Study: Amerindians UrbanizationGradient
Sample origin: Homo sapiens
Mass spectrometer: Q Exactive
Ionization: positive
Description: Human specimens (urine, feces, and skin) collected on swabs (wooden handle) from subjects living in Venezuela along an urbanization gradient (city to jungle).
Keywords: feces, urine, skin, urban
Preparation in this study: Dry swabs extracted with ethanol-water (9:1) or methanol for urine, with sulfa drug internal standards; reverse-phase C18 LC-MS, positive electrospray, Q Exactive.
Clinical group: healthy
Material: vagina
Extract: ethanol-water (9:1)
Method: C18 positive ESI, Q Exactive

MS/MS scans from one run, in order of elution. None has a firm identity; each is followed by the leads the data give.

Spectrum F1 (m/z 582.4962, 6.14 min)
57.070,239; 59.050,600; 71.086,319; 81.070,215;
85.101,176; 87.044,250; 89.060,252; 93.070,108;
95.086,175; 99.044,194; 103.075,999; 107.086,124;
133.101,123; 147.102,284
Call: Likely formula C31H64O8 ([M+NH4]+, ion C31H68NO8+). Likely class: Organooxygen compounds. This scan alone may not settle the call.
Annotated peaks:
- 57.070 = C4H9+
- 59.050 = C3H7O+
- 71.086 = C5H11+
- 81.070 = C6H9+
- 85.101 = C6H13+
- 87.044 = C4H7O2+
- 93.070 = C7H9+
- 95.086 = C7H11+
- 99.044 = C5H7O2+
- 103.075 = C5H11O2+
- 107.086 = C8H11+
- 147.102 = C7H15O3+
Chance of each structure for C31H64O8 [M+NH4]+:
- CCCCCCCCCCOCC(C)OCC(C)OCC(C)OCC(C)OCC(C)OCC(C)OCC(C)O (in silico) (0.09)
- CCCCCCCCCCCCOCC(C)OCC(C)OCC(C)OCC(C)OCC(C)OCCOCCO (0.05)
- CCCCCCCCCCCCCOCC(C)OCC(C)OCC(C)OCC(C)OCCOCCOCCO (0.04)
- other (0.82)

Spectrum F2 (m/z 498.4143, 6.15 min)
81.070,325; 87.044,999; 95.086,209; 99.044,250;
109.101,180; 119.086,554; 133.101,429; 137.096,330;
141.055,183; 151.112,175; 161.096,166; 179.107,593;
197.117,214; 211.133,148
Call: Ion formula probably C29H56NO5+. Another ion of the same compound would help confirm this.
Annotated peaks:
- 81.070 = C6H9+
- 87.044 = C4H7O2+
- 95.086 = C7H11+
- 99.044 = C5H7O2+
- 109.101 = C8H13+
- 119.086 = C9H11+
- 137.096 = C9H13O+
- 141.055 = C7H9O3+
- 151.112 = C10H15O+
- 161.096 = C11H13O+
- 179.107 = C11H15O2+
- 197.117 = C11H17O3+
- 211.133 = C12H19O3+

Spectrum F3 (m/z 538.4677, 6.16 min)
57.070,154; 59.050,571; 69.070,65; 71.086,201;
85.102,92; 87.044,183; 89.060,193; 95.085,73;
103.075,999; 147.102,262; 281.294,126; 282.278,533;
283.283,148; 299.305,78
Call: Likely formula C29H60O7 ([M+NH4]+, ion C29H64NO7+). This scan alone may not settle the call.
Annotated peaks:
- 57.070 = C4H9+
- 59.050 = C3H7O+
- 69.070 = C5H9+
- 71.086 = C5H11+
- 85.102 = C6H13+
- 87.044 = C4H7O2+
- 95.085 = C7H11+
- 103.075 = C5H11O2+
- 147.102 = C7H15O3+
Chance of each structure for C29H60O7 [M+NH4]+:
- CCCCCCCCCCCCCCCOCC(C)OCC(C)OCCOCCOCCOCCO (0.26)
- CCCCCCCCCCCCCCOCC(C)OCC(C)OCC(C)OCCOCCOCCO (0.06)
- CCCCCCCCCCCCCOCC(C)OCC(C)OCC(C)OCC(C)OCCOCCO (0.04)
- other (0.64)

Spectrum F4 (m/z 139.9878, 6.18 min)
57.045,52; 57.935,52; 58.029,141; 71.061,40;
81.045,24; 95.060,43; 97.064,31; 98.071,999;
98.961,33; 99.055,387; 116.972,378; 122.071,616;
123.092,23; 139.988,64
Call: Unknown.

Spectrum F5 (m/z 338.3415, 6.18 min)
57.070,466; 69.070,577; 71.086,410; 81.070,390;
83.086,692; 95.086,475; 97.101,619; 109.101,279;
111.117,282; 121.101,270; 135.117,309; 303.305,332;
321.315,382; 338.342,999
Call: Likely formula C22H43NO ([M+H]+, ion C22H44NO+). Likely class: Fatty Acyls.
Annotated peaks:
- 57.070 = C4H9+
- 69.070 = C5H9+
- 71.086 = C5H11+
- 81.070 = C6H9+
- 83.086 = C6H11+
- 95.086 = C7H11+
- 97.101 = C7H13+
- 109.101 = C8H13+
- 111.117 = C8H15+
- 135.117 = C10H15+
- 303.305 = C22H39+
- 321.315 = C22H41O+
- 338.342 = C22H44NO+ precursor

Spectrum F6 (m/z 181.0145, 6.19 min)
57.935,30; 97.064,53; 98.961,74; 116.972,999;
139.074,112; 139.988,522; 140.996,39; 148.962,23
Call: Likely inorganic or metal-containing ion.

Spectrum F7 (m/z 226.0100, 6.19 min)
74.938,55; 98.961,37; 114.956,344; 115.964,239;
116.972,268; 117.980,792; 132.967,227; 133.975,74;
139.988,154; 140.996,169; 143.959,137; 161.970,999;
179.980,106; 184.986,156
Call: Likely inorganic or metal-containing ion.

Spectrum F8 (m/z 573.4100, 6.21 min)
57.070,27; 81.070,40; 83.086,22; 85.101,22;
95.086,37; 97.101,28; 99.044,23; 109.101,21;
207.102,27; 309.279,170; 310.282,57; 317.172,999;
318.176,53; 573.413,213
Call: Likely formula C33H58O6 ([M+Na]+, ion C33H58NaO6+). This scan alone may not settle the call.
Annotated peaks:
- 81.070 = C6H9+
- 309.279 = C20H37O2+
- 317.172 = C17H26NaO4+
- 573.413 = C33H58NaO6+ precursor
